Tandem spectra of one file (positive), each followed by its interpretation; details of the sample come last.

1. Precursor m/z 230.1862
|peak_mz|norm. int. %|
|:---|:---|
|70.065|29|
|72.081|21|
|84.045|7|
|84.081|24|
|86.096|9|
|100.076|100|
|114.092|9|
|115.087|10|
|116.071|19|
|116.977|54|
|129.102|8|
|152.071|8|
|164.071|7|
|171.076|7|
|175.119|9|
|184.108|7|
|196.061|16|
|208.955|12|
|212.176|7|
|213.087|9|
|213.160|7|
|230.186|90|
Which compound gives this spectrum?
Tentative composition C11H24N3O2+. (p = 0.81). tR 0.3 min.
Peaks: 230.186 precursor | 213.160 C11H21N2O2+ | 212.176 C11H22N3O+ | 129.102 C6H13N2O+ | 116.071 C5H10NO2+ | 115.087 C5H11N2O+ | 114.092 C6H12NO+ | 100.076 C5H10NO+ | 86.096 C5H12N+ | 84.081 C5H10N+ | 84.045 C4H6NO+ | 72.081 C4H10N+ | 70.065 C4H8N+

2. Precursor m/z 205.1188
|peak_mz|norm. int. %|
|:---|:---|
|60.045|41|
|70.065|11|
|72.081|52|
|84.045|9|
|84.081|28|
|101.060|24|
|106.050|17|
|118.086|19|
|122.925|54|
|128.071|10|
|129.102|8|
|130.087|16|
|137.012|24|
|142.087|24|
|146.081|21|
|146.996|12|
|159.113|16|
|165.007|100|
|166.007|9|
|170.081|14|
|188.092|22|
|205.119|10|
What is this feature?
Tentative composition C8H17N2O4+. Likely class: Carboxylic acids and derivatives. (p = 0.57). tR 0.3 min.
Peaks: 205.119 precursor | 188.092 C8H14NO4+ | 170.081 C8H12NO3+ | 159.113 C7H15N2O2+ | 146.081 C6H12NO3+ | 142.087 C7H12NO2+ | 130.087 C6H12NO2+ | 129.102 C6H13N2O+ | 128.071 C6H10NO2+ | 118.086 C5H12NO2+ | 106.050 C3H8NO3+ | 101.060 C5H9O2+ | 84.081 C5H10N+ | 84.045 C4H6NO+ | 72.081 C4H10N+ | 70.065 C4H8N+ | 60.045 C2H6NO+

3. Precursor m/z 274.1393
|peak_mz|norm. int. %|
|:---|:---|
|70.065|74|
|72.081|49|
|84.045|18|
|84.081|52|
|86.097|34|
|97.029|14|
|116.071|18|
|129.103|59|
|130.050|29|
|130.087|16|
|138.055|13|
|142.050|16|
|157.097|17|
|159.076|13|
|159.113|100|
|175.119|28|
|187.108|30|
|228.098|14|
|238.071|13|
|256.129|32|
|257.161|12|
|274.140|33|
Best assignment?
Neutral losses: H2O to 256.129, C2H6O to 228.098. Ranked ion formulas (unconfirmed): C11H20N3O5+ (score 0.73, explains 92%). Top candidate: [M+H]+ of C11H19N3O5. Assuming C11H20N3O5+: fragments: 256.129 C11H18N3O4+, 228.098 C9H14N3O4+, 187.108 C8H15N2O3+, 159.113 C7H15N2O2+, 159.076 C6H11N2O3+, 157.097 C7H13N2O2+, 142.050 C6H8NO3+, 138.055 C7H8NO2+, 130.087 C6H12NO2+, 130.050 C5H8NO3+, 129.103 C6H13N2O+, 116.071 C5H10NO2+, 97.029 C5H5O2+, 86.097 C5H12N+, 84.081 C5H10N+, 84.045 C4H6NO+, 72.081 C4H10N+, 70.065 C4H8N+. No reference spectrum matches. tR 0.3 min.

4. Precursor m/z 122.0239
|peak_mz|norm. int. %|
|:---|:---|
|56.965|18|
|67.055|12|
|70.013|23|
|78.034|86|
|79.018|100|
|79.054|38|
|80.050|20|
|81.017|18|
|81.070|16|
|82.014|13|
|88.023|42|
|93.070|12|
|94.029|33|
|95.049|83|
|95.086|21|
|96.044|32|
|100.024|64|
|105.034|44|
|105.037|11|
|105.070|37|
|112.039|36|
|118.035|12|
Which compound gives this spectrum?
Tentative composition C6H4NO2+. tR 0.4 min.

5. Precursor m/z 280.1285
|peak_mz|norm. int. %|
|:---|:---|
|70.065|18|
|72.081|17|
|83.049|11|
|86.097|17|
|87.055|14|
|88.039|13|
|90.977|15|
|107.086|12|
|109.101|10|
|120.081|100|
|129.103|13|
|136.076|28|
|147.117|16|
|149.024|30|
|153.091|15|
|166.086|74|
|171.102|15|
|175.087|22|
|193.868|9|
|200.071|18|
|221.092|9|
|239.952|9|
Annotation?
Tentatively asparaginyl-phenylalanine, NC(=O)CC(N)C(=O)NC(Cc1ccccc1)C(=O)O or a related isomer (C13H17N3O4, [M+H]+). This scan alone may not settle the call. (p = 0.53). tR 1.1 min.
Ranked candidates for C13H17N3O4 [M+H]+: asparaginyl-phenylalanine, NC(=O)CC(N)C(=O)NC(Cc1ccccc1)C(=O)O (38%) | other (62%)
Peaks: 221.092 C11H13N2O3+ | 200.071 C12H10NO2+ | 175.087 C10H11N2O+ | 171.102 C9H15O3+ | 166.086 C9H12NO2+ | 153.091 C9H13O2+ | 149.024 C8H5O3+ | 147.117 C11H15+ | 136.076 C8H10NO+ | 129.103 C6H13N2O+ | 120.081 C8H10N+ | 109.101 C8H13+ | 107.086 C8H11+ | 88.039 C3H6NO2+ | 87.055 C3H7N2O+ | 86.097 C5H12N+ | 83.049 C5H7O+ | 72.081 C4H10N+ | 70.065 C4H8N+

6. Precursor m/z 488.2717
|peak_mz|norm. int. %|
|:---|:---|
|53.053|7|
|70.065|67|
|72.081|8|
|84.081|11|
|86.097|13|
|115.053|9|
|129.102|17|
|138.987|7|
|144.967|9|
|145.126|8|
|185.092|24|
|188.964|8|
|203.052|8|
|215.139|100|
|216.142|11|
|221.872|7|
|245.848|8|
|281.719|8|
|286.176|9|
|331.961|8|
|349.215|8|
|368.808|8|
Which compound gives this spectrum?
Fragments with one fitting formula: 129.102 C6H13N2O+, 86.097 C5H12N+, 84.081 C5H10N+, 72.081 C4H10N+, 70.065 C4H8N+. Commonly read as 70.065 (proline immonium), though other structures fit. Formula: undetermined. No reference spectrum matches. tR 1.1 min.

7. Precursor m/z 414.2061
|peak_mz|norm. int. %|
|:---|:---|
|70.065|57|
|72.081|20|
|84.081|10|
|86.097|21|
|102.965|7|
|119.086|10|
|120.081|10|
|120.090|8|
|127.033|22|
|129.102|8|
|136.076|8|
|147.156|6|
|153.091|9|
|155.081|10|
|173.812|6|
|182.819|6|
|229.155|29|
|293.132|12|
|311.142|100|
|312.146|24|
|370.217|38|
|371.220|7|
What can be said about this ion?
Neutral losses: CO2 to 370.217. Ranked ion formulas (unconfirmed): C19H32N3O5S+ (score 0.51, explains 85%). Top candidate: [M+H]+ of C19H31N3O5S. Assuming C19H32N3O5S+: main product ions: 370.217 C18H32N3O3S+, 311.142 C15H23N2O3S+, 293.132 C15H21N2O2S+, 229.155 C11H21N2O3+, 155.081 C7H11N2O2+, 153.091 C9H13O2+, 136.076 C8H10NO+, 129.102 C6H13N2O+, 127.033 C5H7N2S+, 120.081 C8H10N+, 119.086 C9H11+, 86.097 C5H12N+, 84.081 C5H10N+, 72.081 C4H10N+, 70.065 C4H8N+. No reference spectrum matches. tR 1.9 min.

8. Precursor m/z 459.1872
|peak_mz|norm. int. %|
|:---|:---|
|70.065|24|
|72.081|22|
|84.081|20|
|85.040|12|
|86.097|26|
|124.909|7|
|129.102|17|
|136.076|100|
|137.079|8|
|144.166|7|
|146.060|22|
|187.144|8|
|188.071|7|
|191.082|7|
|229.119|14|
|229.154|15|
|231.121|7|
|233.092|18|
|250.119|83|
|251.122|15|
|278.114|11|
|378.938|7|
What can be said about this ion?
Ion C22H27N4O7+, likely [M+H]+ of C22H26N4O7; structure open. (p = 0.75). tR 2.0 min.
Ranked candidates for C22H26N4O7 [M+H]+: Asn-Tyr-Tyr, NC(=O)CC(N)C(=O)NC(Cc1ccc(O)cc1)C(=O)NC(Cc1ccc(O)cc1)C(=O)O (25%) | Tyr-Asn-Tyr, NC(=O)CC(NC(=O)C(N)Cc1ccc(O)cc1)C(=O)NC(Cc1ccc(O)cc1)C(=O)O (12%) | NC(Cc1ccc(O)cc1)C(=O)NCC(=O)NCC(=O)NC(Cc1ccc(O)cc1)C(=O)O (9%) | Tyr-Tyr-Asn, NC(=O)CC(NC(=O)C(Cc1ccc(O)cc1)NC(=O)C(N)Cc1ccc(O)cc1)C(=O)O (4%) | other (50%)
Peaks: 278.114 C13H16N3O4+ | 250.119 C12H16N3O3+ | 233.092 C12H13N2O3+ | 229.154 C11H21N2O3+ | 229.119 C10H17N2O4+ | 191.082 C10H11N2O2+ | 188.071 C11H10NO2+ | 187.144 C9H19N2O2+ | 146.060 C9H8NO+ | 136.076 C8H10NO+ | 129.102 C6H13N2O+ | 86.097 C5H12N+ | 85.040 C3H5N2O+ | 84.081 C5H10N+ | 72.081 C4H10N+ | 70.065 C4H8N+
